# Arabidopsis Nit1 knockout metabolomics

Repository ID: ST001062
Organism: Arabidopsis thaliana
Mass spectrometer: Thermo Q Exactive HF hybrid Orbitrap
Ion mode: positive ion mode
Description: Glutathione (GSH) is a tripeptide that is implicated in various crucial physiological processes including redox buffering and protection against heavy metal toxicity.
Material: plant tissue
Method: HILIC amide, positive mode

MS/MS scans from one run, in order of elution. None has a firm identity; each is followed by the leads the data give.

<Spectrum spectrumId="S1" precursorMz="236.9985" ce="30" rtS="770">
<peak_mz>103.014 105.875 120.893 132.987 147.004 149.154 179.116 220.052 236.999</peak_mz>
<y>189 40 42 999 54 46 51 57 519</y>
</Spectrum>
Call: Reads as inorganic or metal-containing ion.

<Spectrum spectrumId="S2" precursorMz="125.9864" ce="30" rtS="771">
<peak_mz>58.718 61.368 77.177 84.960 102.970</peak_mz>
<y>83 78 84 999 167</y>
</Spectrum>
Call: Likely calcium adduct ion: CaC3H4NO2+. This scan alone may not settle the call.

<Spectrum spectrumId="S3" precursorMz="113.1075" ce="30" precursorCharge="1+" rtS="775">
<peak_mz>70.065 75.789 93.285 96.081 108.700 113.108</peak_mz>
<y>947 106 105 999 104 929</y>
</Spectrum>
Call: Mass differences fit NH3 to 96.081. Assigned ions: 96.081 C6H10N+, 70.065 C4H8N+. Composition C6H13N2+; not identified further.
Ranked candidates for C6H12N2 [M+H]+: 2,4,5-trimethyl-2,3-dihydro-1H-imidazole, CC1=C(C)NC(C)N1, p=0.07 | 5,6-dimethyl-1,2,3,6-tetrahydropyrazine, CC1=NCCNC1C, p=0.07 | 1,2,3,6,7,8-hexahydro-1,4-diazocine, C1=NCCNCCC1, p=0.07 | 1-[(2R)-pyrrolidin-2-yl]ethanimine, CC(=N)C1CCCN1, p=0.03 | something else, p=0.76

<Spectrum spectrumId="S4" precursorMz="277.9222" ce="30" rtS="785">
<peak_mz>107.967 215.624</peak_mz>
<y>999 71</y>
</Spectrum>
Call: Likely salt cluster ion: N3O9Na4+.

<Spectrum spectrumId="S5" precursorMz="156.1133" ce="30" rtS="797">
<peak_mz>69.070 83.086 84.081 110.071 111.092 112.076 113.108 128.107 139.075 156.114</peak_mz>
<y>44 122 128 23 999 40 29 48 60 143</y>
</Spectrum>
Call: Mass differences fit CH3NO to 111.092. Peaks explained: 111.092 C6H11N2+, 84.081 C5H10N+, 83.086 C6H11+. C7H14N3O+; most likely C7H13N3O as [M+H]+. No structure assigned. Class: Carboxylic acids and derivatives.

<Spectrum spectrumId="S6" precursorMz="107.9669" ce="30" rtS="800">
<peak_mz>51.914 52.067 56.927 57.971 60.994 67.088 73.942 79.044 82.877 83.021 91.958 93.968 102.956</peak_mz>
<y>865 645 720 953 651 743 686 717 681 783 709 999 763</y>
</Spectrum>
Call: Reads as inorganic or metal-containing ion.

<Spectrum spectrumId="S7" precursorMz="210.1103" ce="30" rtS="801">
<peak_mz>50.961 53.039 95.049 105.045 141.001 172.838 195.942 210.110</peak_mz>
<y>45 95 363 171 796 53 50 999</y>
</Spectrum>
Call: Composition C9H17NNaO3+; not identified further. Another ion of the same compound would help confirm this.

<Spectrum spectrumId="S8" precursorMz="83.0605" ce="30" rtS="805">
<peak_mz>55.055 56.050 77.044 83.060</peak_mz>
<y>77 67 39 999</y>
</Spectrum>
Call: Mass differences fit HCN to 56.050. C4H7N2+; most likely C4H6N2 as [M+H]+. No structure assigned.
